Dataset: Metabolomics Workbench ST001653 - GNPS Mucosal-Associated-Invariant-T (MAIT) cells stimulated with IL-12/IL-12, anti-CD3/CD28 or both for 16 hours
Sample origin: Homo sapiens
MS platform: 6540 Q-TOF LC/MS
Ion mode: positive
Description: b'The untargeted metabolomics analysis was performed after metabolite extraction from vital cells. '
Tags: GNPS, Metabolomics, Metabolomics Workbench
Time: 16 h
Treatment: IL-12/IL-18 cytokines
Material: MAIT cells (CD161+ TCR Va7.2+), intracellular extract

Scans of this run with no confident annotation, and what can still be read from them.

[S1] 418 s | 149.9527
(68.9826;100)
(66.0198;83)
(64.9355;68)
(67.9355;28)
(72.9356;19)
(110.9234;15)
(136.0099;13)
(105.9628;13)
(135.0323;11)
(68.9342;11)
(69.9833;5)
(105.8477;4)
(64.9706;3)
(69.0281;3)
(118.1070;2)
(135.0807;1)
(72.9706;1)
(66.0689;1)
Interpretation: Reads as inorganic or metal-containing ion. Estimated probability 0.80.

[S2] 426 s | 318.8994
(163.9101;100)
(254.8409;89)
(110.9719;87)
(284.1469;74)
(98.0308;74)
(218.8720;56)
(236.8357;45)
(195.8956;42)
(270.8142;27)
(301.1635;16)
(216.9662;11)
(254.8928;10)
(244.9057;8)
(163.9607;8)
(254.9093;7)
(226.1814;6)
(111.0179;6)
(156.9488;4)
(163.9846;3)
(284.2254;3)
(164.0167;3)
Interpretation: Reads as inorganic or metal-containing ion. Estimated probability 0.65.

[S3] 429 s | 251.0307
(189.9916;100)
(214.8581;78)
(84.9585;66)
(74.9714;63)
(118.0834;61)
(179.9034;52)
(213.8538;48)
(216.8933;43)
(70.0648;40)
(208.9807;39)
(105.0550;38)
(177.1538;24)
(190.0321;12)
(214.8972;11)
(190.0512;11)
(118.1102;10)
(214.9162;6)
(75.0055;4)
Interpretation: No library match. No formula scored well.

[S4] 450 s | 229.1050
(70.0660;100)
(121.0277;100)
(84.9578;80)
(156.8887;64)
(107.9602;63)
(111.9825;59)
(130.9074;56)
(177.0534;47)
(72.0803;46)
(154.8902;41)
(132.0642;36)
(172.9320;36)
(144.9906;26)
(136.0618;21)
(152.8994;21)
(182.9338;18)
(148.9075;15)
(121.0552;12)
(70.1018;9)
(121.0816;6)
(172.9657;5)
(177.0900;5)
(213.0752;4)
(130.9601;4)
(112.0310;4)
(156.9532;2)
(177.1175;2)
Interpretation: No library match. No formula scored well.

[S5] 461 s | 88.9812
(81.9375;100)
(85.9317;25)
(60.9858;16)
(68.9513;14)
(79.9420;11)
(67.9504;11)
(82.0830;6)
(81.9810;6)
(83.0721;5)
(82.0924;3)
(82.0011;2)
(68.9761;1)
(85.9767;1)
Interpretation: Reads as inorganic or metal-containing ion. Estimated probability 0.65.

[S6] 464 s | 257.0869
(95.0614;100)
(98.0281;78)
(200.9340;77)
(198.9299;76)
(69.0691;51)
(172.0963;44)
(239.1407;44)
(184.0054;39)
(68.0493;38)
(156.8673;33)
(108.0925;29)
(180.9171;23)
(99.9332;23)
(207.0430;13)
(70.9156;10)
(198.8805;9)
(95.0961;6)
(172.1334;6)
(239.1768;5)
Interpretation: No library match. No formula scored well.

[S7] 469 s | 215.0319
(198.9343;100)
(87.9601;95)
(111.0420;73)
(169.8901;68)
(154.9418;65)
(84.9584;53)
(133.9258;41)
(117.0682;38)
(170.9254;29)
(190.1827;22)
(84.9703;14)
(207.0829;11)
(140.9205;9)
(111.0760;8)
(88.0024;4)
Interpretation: Reads as inorganic or metal-containing ion. Estimated probability 0.65.

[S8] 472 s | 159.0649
(99.0431;100) "C5H7O2+ (C2H4O2 lost)"
(72.9364;35)
(72.9859;25)
(113.9653;20)
(85.9715;11)
(87.9603;8)
(132.0026;7)
(81.0584;4)
(97.1265;1)
Interpretation: Tentative composition C7H11O4+. Estimated probability 0.66.
Possible structures for C7H10O4 [M+H]+ (probability): 0.13 4,6-dioxoheptanoic acid, CC(=O)CC(=O)CCC(=O)O; 0.87 other

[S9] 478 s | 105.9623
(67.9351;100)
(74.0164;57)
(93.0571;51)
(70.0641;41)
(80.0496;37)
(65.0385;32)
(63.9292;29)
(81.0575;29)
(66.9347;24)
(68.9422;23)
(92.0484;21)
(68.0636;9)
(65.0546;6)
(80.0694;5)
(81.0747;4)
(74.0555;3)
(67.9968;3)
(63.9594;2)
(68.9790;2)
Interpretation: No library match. No formula scored well.

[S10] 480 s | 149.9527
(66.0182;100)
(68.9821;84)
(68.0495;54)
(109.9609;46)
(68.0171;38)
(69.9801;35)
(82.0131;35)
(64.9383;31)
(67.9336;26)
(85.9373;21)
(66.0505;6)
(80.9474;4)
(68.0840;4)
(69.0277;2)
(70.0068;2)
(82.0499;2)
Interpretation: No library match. No formula scored well. Neutral losses: CH2O2 + H2O to 85.9373.

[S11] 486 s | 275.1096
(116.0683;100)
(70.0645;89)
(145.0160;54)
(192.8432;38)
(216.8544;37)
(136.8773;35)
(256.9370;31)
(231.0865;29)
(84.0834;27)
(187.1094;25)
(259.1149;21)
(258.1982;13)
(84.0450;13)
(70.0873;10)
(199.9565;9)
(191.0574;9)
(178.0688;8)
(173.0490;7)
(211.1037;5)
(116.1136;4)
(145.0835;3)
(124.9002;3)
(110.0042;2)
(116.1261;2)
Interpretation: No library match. No formula scored well.

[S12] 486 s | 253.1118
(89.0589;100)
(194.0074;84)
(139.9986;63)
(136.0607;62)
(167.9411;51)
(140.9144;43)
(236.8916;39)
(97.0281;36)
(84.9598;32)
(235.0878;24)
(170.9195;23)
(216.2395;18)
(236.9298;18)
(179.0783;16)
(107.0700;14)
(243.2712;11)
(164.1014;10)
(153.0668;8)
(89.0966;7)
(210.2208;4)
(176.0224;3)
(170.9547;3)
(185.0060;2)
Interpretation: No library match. No formula scored well.

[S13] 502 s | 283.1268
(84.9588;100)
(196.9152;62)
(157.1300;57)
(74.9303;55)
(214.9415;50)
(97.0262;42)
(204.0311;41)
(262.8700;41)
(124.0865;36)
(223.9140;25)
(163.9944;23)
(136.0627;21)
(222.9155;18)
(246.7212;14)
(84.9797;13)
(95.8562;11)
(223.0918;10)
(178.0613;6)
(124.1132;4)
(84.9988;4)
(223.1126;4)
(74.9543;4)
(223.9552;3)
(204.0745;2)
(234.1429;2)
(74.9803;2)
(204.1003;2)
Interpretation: The ion is C11H20N2NaO5+. Another ion of the same compound would help confirm this. Some main peaks are unassigned, so the spectrum may be mixed.

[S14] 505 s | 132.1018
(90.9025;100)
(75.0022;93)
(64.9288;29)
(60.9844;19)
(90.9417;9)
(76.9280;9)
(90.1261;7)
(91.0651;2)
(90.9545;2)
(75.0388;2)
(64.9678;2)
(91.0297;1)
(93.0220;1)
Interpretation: The ion is C6H14NO2+. Some main peaks are unassigned, so the spectrum may be mixed.

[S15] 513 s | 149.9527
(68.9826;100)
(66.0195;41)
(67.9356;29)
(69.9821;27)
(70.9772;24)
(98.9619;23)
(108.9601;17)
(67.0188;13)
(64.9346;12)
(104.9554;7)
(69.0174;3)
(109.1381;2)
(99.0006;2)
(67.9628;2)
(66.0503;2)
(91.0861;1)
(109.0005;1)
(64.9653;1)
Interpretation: Reads as inorganic or metal-containing ion. Estimated probability 0.65.

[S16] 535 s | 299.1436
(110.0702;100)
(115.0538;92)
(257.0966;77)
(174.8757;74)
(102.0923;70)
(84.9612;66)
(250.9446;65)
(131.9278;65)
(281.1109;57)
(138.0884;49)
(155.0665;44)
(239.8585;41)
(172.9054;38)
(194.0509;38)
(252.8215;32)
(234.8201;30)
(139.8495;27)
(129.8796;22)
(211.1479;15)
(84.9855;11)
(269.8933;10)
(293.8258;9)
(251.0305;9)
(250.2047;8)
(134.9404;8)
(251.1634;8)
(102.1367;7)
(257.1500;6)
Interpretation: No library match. No formula scored well. Neutral losses: C3H6 to 257.0966.

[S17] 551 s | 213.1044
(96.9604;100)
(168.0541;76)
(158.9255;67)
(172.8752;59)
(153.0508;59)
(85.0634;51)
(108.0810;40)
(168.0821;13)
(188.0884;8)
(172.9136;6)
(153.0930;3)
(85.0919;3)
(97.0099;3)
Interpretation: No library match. No formula scored well. Neutral losses: CH3NO to 168.0821.

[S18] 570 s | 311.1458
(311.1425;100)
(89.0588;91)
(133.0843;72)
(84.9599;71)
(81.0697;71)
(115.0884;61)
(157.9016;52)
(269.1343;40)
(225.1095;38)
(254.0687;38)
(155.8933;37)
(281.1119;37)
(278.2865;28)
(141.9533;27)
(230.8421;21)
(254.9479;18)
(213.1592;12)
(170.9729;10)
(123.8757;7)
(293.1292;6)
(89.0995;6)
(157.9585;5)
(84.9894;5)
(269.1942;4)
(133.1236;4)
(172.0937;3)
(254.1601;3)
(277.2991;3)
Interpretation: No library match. No formula scored well. Neutral losses: C2H2O to 269.1343.

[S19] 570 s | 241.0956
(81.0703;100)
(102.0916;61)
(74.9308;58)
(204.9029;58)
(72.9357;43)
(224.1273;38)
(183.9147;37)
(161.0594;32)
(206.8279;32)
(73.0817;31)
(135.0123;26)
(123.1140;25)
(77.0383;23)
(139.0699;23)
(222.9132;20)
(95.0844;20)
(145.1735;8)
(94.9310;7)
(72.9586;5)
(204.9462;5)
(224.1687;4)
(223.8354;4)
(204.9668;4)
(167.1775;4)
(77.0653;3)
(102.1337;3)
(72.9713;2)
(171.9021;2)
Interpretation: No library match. No formula scored well.
